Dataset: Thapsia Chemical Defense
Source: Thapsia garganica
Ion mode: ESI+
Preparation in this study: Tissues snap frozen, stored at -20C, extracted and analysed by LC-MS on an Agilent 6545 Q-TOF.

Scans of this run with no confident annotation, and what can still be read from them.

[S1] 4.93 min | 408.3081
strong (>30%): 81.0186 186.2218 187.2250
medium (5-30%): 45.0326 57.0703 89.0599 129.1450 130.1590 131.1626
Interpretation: Low-mass fragments fit 130.1590 C8H20N+, 89.0599 C4H9O2+, 57.0703 C4H9+, 45.0326 C2H5O+. Often a marker: 89.0599 (polyethylene glycol unit); isomers are possible. No formula scored well. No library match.

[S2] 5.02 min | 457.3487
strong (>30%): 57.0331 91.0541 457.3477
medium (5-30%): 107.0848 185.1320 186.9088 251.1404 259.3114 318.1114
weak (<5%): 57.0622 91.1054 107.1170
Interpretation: Best ion formula, uncertain: C26H49O6+. A better scan would help confirm this. Estimated probability 0.64.
Candidates for C26H48O6 [M+H]+, with the chance of each: 14% CC(C)CCCCCCCOC(=O)OC1CCC(OC(=O)OCCCCCC(C)C)CC1; 3% CC(C)CCCCCCCCOC(=O)OC1CCC(OC(=O)OCCCCC(C)C)CC1; 3% CC(C)CCCCCCOC(=O)OC1CCC(OC(=O)OCCCCCCC(C)C)CC1; 80% other

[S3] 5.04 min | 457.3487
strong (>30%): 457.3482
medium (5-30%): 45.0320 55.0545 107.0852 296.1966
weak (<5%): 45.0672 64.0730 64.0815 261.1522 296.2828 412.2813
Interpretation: Best ion formula, uncertain: C26H49O6+. A better scan would help confirm this. Estimated probability 0.66.
Candidates for C26H48O6 [M+H]+, with the chance of each: 16% CC(C)CCCCCCCOC(=O)OC1CCC(OC(=O)OCCCCCC(C)C)CC1; 4% CC(C)CCCCCCCCOC(=O)OC1CCC(OC(=O)OCCCCC(C)C)CC1; 4% CC(C)CCCCCCOC(=O)OC1CCC(OC(=O)OCCCCCCC(C)C)CC1; 76% other

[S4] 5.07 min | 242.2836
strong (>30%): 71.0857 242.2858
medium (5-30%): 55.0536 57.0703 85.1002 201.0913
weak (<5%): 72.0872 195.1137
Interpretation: Formula candidates: C16H36N+, score 0.86. If C16H36N+: assigned ions: 71.0857 C5H11+, 57.0703 C4H9+. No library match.

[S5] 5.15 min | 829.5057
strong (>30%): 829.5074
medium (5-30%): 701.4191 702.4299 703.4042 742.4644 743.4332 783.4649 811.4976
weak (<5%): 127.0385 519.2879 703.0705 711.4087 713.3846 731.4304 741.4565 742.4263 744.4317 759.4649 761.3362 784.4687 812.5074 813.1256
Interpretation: Losses from the precursor: H2O to 811.4976, C2H6O to 783.4649. No formula scored well. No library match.

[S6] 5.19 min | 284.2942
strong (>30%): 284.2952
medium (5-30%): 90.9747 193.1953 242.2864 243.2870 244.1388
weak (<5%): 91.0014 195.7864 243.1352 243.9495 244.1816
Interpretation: Best ion formula, uncertain: C18H38NO+.

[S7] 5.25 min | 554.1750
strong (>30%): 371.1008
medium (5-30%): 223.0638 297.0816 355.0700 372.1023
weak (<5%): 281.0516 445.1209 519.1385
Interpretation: Reads as siloxane background ion. Estimated probability 0.95.

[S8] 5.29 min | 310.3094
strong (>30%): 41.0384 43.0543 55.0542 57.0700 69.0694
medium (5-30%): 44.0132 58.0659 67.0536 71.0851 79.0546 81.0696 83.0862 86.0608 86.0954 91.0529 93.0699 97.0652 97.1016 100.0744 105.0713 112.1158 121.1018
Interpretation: Main product ions: 55.0542 C4H7+, 43.0543 C3H7+. Tentatively the lipid FA 20:1 amide (C20H39NO, [M+H]+). Estimated probability 0.53.

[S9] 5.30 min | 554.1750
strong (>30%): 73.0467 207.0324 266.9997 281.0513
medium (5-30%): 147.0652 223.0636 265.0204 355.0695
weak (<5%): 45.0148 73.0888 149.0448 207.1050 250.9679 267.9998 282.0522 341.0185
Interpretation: Reads as siloxane background ion. Estimated probability 0.95.

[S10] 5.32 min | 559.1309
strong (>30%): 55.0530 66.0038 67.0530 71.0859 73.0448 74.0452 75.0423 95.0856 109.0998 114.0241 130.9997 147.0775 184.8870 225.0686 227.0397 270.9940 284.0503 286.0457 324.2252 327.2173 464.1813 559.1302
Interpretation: Low-mass fragments fit 95.0856 C7H11+, 71.0859 C5H11+, 55.0530 C4H7+. No formula scored well. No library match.

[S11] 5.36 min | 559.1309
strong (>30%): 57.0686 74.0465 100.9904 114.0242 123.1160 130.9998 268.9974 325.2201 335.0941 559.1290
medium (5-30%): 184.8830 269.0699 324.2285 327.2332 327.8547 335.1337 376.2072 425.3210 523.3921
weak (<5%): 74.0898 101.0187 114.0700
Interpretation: Low-mass fragments fit 123.1160 C9H15+, 57.0686 C4H9+. No formula scored well. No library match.

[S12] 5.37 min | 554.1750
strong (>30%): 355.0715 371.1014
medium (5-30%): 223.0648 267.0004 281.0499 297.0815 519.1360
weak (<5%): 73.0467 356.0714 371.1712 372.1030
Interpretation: Reads as siloxane background ion. Estimated probability 0.95.

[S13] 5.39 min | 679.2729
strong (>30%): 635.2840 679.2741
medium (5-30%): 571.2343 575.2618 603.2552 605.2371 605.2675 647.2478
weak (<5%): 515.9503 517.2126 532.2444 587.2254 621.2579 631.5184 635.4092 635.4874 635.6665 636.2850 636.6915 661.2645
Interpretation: Losses from the precursor: CH4O to 647.2478, CO2 to 635.2840. Formula candidates: C25H47N2O19+, score 0.20. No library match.

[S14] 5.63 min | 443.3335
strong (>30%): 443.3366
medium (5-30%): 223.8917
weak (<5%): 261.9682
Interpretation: Best ion formula, uncertain: C23H48NaO6+. A better scan would help confirm this.

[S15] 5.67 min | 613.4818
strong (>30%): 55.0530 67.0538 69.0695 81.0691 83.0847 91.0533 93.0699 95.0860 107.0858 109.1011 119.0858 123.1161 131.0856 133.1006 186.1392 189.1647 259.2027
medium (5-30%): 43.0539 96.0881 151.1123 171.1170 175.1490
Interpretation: C39H65O5+; most likely C39H64O5 as [M+H]+. No structure assigned. Class: Glycerolipids. Estimated probability 0.95.

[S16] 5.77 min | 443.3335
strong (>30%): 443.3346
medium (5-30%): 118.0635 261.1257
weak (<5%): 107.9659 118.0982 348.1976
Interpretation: Best ion formula, uncertain: C23H48NaO6+. A better scan would help confirm this.

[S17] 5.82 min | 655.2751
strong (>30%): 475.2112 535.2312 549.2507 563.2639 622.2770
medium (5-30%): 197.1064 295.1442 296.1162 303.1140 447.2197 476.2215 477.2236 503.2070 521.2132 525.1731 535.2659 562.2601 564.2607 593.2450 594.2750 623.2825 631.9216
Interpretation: Losses from the precursor: C6H12O6 to 475.2112. Best ion formula, uncertain: C36H39N4O8+. Estimated probability 0.54.

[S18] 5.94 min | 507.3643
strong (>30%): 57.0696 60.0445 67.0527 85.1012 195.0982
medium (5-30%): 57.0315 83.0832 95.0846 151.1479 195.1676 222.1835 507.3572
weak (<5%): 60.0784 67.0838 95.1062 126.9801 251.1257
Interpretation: Best ion formula, uncertain: C28H52NaO6+.

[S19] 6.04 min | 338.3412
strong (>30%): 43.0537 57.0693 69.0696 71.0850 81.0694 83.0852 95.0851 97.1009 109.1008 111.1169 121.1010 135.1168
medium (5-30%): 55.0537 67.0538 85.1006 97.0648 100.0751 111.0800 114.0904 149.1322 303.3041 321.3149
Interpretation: Losses from the precursor: NH3 to 321.3149, H2O + NH3 to 303.3041. C22H44NO+; most likely C22H43NO as [M+H]+. No structure assigned. Class: Fatty Acyls. Estimated probability 0.93.

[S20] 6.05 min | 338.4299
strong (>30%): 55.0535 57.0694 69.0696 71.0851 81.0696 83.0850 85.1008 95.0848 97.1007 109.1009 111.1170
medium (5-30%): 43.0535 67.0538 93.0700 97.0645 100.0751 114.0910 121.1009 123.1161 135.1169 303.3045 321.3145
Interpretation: Low-mass fragments fit 97.1007 C7H13+, 95.0848 C7H11+, 83.0850 C6H11+, 81.0696 C6H9+, 71.0851 C5H11+, 69.0696 C5H9+, 57.0694 C4H9+, 55.0535 C4H7+. No formula scored well. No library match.

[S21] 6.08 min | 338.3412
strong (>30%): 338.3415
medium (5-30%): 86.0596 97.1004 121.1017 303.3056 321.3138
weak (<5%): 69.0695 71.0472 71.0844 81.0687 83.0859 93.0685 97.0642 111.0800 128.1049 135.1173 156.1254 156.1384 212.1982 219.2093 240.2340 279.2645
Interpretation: Losses from the precursor: NH3 to 321.3138. Peaks explained: 321.3138 C22H41O+, 303.3056 C22H39+, 121.1017 C9H13+. Tentatively the lipid FA 22:1 amide (C22H43NO, [M+H]+). Estimated probability 0.55.

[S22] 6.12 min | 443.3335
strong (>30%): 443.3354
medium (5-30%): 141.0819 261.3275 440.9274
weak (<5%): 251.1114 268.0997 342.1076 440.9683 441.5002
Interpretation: Best ion formula, uncertain: C23H48NaO6+. A better scan would help confirm this.
